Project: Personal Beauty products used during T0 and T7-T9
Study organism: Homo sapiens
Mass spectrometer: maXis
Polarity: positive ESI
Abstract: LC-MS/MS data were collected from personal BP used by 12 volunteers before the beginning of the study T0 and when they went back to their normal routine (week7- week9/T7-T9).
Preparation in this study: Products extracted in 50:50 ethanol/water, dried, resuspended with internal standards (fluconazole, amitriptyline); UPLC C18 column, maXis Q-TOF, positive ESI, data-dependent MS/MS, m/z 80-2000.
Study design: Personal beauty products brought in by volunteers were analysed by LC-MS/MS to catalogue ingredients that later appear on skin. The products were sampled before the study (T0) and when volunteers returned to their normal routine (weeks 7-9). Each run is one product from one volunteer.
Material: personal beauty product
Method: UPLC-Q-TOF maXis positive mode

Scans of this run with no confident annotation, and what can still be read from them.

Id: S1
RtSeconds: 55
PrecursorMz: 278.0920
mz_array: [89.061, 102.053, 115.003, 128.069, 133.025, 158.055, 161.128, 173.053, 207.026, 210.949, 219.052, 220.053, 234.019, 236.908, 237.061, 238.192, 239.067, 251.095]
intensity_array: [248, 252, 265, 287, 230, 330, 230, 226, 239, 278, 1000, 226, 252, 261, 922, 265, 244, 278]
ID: By mass alone: 115.003 C4H3O4+, 89.061 C4H9O2+. Possible markers: 89.061 (polyethylene glycol unit). Formula: undetermined. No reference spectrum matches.

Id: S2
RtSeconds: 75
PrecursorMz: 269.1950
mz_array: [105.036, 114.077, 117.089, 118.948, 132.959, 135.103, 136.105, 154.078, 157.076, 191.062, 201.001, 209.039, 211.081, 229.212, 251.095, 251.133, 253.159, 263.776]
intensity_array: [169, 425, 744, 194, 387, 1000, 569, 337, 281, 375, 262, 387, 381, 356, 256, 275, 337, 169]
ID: Ion formula probably C12H29O6+. A better scan would help confirm this. Some main peaks are unassigned, so the spectrum may be mixed.

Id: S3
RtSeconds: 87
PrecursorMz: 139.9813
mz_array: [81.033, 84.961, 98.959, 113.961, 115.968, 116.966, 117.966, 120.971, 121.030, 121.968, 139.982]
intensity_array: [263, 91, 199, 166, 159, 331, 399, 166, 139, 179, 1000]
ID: Reads as inorganic or metal-containing ion. A better scan would help confirm this. (p = 0.76)
